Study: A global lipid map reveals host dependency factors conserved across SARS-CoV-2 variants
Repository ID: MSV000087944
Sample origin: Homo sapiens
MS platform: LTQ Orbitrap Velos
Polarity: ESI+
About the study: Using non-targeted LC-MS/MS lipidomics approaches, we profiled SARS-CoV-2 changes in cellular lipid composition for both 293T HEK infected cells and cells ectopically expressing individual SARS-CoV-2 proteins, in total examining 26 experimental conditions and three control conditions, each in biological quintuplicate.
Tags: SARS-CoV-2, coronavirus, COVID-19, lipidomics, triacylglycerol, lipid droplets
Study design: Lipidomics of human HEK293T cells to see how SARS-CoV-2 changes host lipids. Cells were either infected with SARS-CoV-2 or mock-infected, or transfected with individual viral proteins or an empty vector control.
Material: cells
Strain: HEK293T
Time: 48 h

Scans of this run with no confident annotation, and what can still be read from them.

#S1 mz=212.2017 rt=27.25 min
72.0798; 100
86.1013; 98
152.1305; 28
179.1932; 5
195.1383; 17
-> Ion formula probably C13H26NO+. Some main peaks are unassigned, so the spectrum may be mixed.

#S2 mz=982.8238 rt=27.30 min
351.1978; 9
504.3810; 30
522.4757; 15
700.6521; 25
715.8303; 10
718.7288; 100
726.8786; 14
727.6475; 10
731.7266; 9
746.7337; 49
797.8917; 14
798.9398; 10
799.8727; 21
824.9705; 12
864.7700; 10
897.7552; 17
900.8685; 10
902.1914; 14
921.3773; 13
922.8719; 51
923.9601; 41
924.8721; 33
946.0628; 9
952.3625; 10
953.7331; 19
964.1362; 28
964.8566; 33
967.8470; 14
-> Ion formula probably C58H113NO8P+. Another ion of the same compound would help confirm this.

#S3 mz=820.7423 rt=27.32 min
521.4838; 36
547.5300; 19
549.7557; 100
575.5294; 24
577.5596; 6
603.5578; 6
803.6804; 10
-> Ion formula probably C51H98NO6+. This scan alone may not settle the call. Some main peaks are unassigned, so the spectrum may be mixed.

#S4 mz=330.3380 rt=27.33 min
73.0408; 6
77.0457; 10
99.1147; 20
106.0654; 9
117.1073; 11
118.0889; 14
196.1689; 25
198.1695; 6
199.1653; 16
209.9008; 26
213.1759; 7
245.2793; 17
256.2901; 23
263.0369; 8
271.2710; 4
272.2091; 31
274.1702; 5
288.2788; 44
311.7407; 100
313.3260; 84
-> Ion formula probably C20H44NO2+. Some main peaks are unassigned, so the spectrum may be mixed.

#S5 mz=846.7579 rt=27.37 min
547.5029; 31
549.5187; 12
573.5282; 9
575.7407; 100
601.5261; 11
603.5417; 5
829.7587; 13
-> Composition C53H100NO6+; not identified further. This scan alone may not settle the call.

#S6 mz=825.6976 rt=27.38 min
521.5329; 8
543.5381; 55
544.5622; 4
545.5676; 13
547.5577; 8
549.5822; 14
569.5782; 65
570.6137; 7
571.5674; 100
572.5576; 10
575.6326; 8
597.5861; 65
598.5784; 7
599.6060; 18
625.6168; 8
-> Ion formula probably C51H94NaO6+.
Peak formulas, by exact mass: 625.6168 = C40H81O4+ | 597.5861 = C38H77O4+ | 571.5674 = C36H75O4+ | 545.5676 = C38H73O+ | 543.5381 = C34H71O4+ | 521.5329 = C35H69O2+

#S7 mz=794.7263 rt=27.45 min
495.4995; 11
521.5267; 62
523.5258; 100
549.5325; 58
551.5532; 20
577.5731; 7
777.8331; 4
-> Ion formula probably C49H96NO6+. This scan alone may not settle the call.

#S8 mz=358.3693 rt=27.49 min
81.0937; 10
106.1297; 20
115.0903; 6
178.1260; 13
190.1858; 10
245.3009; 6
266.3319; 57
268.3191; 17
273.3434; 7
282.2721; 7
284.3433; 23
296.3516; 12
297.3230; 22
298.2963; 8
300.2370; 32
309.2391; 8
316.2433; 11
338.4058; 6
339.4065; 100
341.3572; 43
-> Ion formula probably C22H48NO2+.

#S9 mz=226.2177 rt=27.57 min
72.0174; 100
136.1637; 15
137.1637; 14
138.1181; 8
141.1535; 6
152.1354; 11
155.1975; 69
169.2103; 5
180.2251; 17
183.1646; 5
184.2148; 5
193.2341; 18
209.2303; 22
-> Ion formula probably C14H28NO+. This scan alone may not settle the call. Some main peaks are unassigned, so the spectrum may be mixed.

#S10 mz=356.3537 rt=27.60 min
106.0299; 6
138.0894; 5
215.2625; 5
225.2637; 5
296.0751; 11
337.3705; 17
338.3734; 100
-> Ion formula probably C22H46NO2+. Some main peaks are unassigned, so the spectrum may be mixed.

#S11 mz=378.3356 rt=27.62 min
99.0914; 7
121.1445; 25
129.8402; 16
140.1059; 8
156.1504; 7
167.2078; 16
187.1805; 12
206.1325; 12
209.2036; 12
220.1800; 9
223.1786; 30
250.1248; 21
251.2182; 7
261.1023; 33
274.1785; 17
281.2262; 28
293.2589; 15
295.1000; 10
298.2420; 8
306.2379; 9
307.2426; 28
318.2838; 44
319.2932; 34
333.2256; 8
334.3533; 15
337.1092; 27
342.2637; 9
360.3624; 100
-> Composition C22H45NNaO2+; not identified further. Another ion of the same compound would help confirm this. Some main peaks are unassigned, so the spectrum may be mixed.

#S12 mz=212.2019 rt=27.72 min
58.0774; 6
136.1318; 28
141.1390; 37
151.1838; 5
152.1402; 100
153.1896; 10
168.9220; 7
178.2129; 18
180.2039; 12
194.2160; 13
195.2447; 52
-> Ion formula probably C13H26NO+. Some main peaks are unassigned, so the spectrum may be mixed.

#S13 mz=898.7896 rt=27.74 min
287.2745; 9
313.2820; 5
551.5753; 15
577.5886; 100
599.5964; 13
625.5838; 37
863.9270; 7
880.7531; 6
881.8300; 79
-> Composition C57H104NO6+; not identified further. This scan alone may not settle the call.

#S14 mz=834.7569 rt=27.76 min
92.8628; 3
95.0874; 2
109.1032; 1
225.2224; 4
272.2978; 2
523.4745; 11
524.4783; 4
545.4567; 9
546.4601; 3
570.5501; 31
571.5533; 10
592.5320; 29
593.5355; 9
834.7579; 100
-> Ion formula probably C52H100NO6+. This scan alone may not settle the call. (p = 0.77).
Peak formulas, by exact mass: 834.7579 = C52H100NO6+ (precursor) | 592.5320 = C37H70NO4+ | 570.5501 = C35H72NO4+ | 523.4745 = C33H63O4+ | 225.2224 = C15H29O+

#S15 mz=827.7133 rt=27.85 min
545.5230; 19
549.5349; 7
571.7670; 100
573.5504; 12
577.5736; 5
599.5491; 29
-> Composition C51H96NaO6+; not identified further. This scan alone may not settle the call. Some main peaks are unassigned, so the spectrum may be mixed.

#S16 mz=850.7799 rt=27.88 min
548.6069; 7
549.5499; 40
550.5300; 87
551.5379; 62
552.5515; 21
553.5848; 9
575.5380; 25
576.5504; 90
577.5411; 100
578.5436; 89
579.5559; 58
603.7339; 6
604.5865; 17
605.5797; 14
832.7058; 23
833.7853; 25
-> Composition C53H102NO6+; not identified further. What was isolated is the M+2 isotope of that ion.

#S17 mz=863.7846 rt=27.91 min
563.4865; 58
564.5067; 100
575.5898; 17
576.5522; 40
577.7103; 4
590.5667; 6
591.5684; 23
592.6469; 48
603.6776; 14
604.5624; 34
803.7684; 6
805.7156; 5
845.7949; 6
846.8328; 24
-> Composition C53H103N2O6+; not identified further. Another ion of the same compound would help confirm this.

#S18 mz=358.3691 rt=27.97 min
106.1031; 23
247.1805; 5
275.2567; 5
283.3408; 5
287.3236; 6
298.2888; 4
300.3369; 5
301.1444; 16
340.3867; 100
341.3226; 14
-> Ion formula probably C22H48NO2+. Some main peaks are unassigned, so the spectrum may be mixed.

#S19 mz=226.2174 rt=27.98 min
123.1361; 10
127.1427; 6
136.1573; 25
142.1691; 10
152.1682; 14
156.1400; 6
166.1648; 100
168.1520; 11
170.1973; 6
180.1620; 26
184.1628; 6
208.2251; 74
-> Ion formula probably C14H28NO+. This scan alone may not settle the call. Some main peaks are unassigned, so the spectrum may be mixed.
